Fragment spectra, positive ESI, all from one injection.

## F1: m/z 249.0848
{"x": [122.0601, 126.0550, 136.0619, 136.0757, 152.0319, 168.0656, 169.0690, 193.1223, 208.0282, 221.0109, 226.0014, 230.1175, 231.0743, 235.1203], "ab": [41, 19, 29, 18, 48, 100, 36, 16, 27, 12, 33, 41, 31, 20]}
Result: Ion formula probably C10H14N2NaO4+. Confidence 0.51. Energy setting: 35.
Peaks: 122.0601: C7H8NO+; 126.0550: C6H8NO2+; 136.0619: C4H10NO4+; 136.0757: C8H10NO+; 152.0319: C5H7NNaO3+; 168.0656: C8H10NO3+; 231.0743: C10H12N2NaO3+

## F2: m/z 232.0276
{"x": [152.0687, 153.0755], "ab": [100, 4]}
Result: The ion is C8H10NO5S+. Much of the strong signal is not assigned to this ion. Energy setting: 35.

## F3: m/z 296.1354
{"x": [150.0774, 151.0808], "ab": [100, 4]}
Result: Ion formula probably C12H18N5O4+. Confidence 0.66. Energy setting: 35.
Peaks: 150.0774: C6H8N5+

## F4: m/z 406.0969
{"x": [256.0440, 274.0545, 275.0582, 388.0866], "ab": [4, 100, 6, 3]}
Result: Tentatively S-N6-succinyladenosine, O=C(O)CC(Nc1ncnc2c1ncn2C1OC(CO)C(O)C1O)C(=O)O (C14H17N5O8, [M+Na]+). Likely class: Purine nucleosides. Confidence 0.67. Energy setting: 35.
Ranked candidates for C14H17N5O8 [M+Na]+: S-N6-succinyladenosine, O=C(O)CC(Nc1ncnc2c1ncn2C1OC(CO)C(O)C1O)C(=O)O (0.67); something else (0.33)
Peaks: 274.0545: C9H9N5NaO4+

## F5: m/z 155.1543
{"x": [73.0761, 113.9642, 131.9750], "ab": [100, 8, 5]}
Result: Likely formula C9H18N2 ([M+H]+, ion C9H19N2+). Confidence 0.73. Energy setting: 35.
Ranked candidates for C9H18N2 [M+H]+: N'-cyclohexyl-N,N-dimethylmethanimidamide, CN(C)C=NC1CCCCC1 (0.07); N'-cyclohexylpropanimidamide, CCC(N)=NC1CCCCC1 (0.03); something else (0.90)
Peaks: 73.0761: C3H9N2+

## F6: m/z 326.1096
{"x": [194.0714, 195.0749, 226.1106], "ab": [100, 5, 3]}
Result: Likely formula C12H15N5O6 ([M+H]+, ion C12H16N5O6+). Much of the strong signal is not assigned to this ion. Energy setting: 35.

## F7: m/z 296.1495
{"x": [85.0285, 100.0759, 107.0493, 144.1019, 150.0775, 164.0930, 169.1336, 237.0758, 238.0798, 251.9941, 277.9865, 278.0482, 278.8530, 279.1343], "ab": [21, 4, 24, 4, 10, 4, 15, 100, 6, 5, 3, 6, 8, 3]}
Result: Ion formula probably C15H22NO5+. Confidence 0.81. Energy setting: 35.
Peaks: 85.0285: C4H5O2+; 107.0493: C7H7O+; 144.1019: C7H14NO2+; 150.0775: C5H12NO4+; 164.0930: C6H14NO4+; 237.0758: C12H13O5+

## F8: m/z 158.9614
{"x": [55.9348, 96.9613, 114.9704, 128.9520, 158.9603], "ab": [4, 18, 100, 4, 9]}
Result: Reads as inorganic or metal-containing ion. Confidence 0.80. Energy setting: 35.

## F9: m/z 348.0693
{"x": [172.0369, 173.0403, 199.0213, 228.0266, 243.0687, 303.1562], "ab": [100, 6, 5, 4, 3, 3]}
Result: Likely formula C14H15NO8 ([M+Na]+, ion C14H15NNaO8+). Likely class: Organooxygen compounds. Confidence 0.74. Energy setting: 35.
Ranked candidates for C14H15NO8 [M+Na]+: Dihyroxy-1H-indole glucuronide I, O=C(O)C1OC(Oc2cc3[nH]ccc3cc2O)C(O)C(O)C1O (0.05); O=C(O)C1OC(OC2C=NOc3ccccc32)C(O)C(O)C1O (in silico) (0.05); something else (0.90)
Peaks: 172.0369: C8H7NNaO2+; 199.0213: C6H8NaO6+

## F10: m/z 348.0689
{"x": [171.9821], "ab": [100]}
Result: Ion formula probably C14H15NNaO8+. A better scan would help confirm this. Much of the strong signal is not assigned to this ion. Energy setting: 35.

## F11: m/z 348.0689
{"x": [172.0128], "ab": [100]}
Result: Likely formula C14H15NO8 ([M+Na]+, ion C14H15NNaO8+). Likely class: Organooxygen compounds. A better scan would help confirm this. Confidence 0.72. Energy setting: 35.

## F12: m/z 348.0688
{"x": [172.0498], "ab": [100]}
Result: Likely formula C14H15NO8 ([M+Na]+, ion C14H15NNaO8+). A better scan would help confirm this. Confidence 0.72. Energy setting: 35.

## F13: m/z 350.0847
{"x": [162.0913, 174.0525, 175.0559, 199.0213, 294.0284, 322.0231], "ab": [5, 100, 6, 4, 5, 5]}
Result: Likely Acetaminophen glucuronide, CC(=O)Nc1ccc(OC2OC(C(=O)O)C(O)C(O)C2O)cc1 or a close isomer (C14H17NO8, [M+Na]+). Likely class: Organooxygen compounds. Confidence 0.87. Energy setting: 35.
Ranked candidates for C14H17NO8 [M+Na]+: Acetaminophen glucuronide, CC(=O)Nc1ccc(OC2OC(C(=O)O)C(O)C(O)C2O)cc1 (0.87); something else (0.13)
Peaks: 162.0913: C10H12NO+; 174.0525: C8H9NNaO2+

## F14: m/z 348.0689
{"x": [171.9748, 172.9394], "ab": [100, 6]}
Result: Reads as inorganic or metal-containing ion. Confidence 0.65. Energy setting: 35.

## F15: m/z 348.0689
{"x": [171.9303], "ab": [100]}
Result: Reads as inorganic or metal-containing ion. Confidence 0.65. Energy setting: 35.

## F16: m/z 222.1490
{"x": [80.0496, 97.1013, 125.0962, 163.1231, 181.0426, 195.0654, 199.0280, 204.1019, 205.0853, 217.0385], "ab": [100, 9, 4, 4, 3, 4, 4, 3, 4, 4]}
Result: Ion formula probably C13H20NO2+. The call may need more than this one scan. Confidence 0.54. Energy setting: 35.
Peaks: 80.0496: C5H6N+; 97.1013: C7H13+

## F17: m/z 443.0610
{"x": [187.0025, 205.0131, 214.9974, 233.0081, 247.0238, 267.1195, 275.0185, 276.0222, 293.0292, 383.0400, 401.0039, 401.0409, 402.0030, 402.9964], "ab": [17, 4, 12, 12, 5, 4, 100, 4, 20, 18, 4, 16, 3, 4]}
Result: Ion formula probably C21H15O11+. Confidence 0.88. Energy setting: 35.
Peaks: 247.0238: C12H7O6+; 275.0185: C13H7O7+; 293.0292: C13H9O8+; 383.0400: C19H11O9+

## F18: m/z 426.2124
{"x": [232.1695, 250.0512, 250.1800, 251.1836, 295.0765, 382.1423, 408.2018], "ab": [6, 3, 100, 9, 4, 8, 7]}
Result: Ion formula probably C21H32NO8+. Confidence 0.53. Energy setting: 35.
Ranked candidates for C21H31NO8 [M+H]+: O-Desmethyltramadol glucuronide, CN(C)CC1CCCCC1(O)c1cccc(OC2OC(C(=O)O)C(O)C(O)C2O)c1 (0.16); CNCC(c1ccc(OC2OC(C(=O)O)C(O)C(O)C2O)cc1)C1(O)CCCCC1 (0.08); something else (0.76)
Peaks: 232.1695: C15H22NO+; 250.1800: C15H24NO2+; 408.2018: C21H30NO7+

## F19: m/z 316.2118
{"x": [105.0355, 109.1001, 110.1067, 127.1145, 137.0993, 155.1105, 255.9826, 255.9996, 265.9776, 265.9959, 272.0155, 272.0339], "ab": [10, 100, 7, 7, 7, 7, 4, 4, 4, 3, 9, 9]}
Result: Ion formula probably C16H30NO5+. A better scan would help confirm this. Confidence 0.79. Energy setting: 35.
Peaks: 109.1001: C8H13+

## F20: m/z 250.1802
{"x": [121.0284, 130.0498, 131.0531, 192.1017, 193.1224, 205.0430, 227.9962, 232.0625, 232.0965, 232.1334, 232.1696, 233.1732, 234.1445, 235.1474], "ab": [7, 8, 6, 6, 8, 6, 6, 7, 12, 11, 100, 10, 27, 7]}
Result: Ion formula probably C15H24NO2+. Confidence 0.81. Energy setting: 35.
Peaks: 121.0284: C7H5O2+; 192.1017: C11H14NO2+; 193.1224: C12H17O2+; 232.1696: C15H22NO+

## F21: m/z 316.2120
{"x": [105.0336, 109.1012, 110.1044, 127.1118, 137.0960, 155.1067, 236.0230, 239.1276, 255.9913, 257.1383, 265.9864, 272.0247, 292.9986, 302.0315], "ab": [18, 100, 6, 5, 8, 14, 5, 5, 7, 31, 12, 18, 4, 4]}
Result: Ion formula probably C16H30NO5+. Confidence 0.81. Energy setting: 35.
Peaks: 105.0336: C7H5O+; 109.1012: C8H13+; 127.1118: C8H15O+; 137.0960: C9H13O+; 155.1067: C9H15O2+; 239.1276: C13H19O4+; 257.1383: C13H21O5+

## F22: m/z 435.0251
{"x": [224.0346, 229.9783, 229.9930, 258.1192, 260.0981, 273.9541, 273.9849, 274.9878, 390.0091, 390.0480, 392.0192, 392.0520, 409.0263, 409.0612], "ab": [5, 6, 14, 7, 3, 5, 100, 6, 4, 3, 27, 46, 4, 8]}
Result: Ion formula probably C14H13ClN6NaO5S+. Confidence 0.56. Energy setting: 35.
Peaks: 392.0192: C13H12ClN5NaO4S+

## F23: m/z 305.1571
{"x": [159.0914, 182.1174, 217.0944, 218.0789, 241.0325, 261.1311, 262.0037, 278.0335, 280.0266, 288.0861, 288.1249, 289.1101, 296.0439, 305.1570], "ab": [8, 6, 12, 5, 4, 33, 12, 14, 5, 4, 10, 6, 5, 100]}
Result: Tentatively Hexaethylene glycol, OCCOCCOCCOCCOCCOCCO (C12H26O7, [M+Na]+). Energy setting: 35.

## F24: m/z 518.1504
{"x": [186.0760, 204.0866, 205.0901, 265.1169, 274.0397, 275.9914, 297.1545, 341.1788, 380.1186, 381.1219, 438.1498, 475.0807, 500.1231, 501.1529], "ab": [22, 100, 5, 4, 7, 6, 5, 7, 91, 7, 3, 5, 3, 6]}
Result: Ion formula probably C21H28NO14+. Likely class: Organooxygen compounds. Confidence 0.69. Energy setting: 35.
Peaks: 186.0760: C8H12NO4+; 204.0866: C8H14NO5+; 274.0397: C6H12NO11+; 380.1186: C14H22NO11+

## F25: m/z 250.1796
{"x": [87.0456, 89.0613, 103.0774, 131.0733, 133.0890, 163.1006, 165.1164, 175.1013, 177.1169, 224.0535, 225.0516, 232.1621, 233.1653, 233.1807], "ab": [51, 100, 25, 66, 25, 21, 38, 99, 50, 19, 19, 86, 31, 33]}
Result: Ion formula probably C15H24NO2+. A better scan would help confirm this. Much of the strong signal is not assigned to this ion. Energy setting: 35.

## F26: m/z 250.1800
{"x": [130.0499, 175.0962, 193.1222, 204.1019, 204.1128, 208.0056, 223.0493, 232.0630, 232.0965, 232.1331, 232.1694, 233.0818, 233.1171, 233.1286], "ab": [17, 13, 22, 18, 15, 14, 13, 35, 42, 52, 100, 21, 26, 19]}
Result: Ion formula probably C15H24NO2+. Much of the strong signal is not assigned to this ion. Energy setting: 35.

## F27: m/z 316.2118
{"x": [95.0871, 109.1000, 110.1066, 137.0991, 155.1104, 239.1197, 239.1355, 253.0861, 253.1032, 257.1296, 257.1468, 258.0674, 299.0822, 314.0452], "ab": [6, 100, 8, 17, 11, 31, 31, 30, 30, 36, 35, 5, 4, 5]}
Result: Ion formula probably C16H30NO5+. A better scan would help confirm this. Much of the strong signal is not assigned to this ion. Energy setting: 35.

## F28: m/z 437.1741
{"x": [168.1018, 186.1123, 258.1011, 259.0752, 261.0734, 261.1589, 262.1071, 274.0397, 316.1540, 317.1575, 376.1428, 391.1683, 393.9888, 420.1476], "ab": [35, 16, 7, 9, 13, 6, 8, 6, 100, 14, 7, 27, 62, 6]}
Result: Ion formula probably C21H29N2O6S+. Confidence 0.59. Energy setting: 35.
Peaks: 168.1018: C9H14NO2+; 186.1123: C9H16NO3+; 258.1011: C8H20NO6S+; 261.1589: C15H21N2O2+; 262.1071: C14H16NO4+; 274.0397: C10H12NO6S+; 316.1540: C18H22NO4+; 391.1683: C20H27N2O4S+; 420.1476: C21H26NO6S+

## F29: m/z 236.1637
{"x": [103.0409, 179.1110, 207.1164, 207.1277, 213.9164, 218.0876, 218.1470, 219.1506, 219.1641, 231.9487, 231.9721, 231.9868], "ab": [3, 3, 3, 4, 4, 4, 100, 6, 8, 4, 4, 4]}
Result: The ion is C14H22NO2+. A better scan would help confirm this. Much of the strong signal is not assigned to this ion. Energy setting: 35.
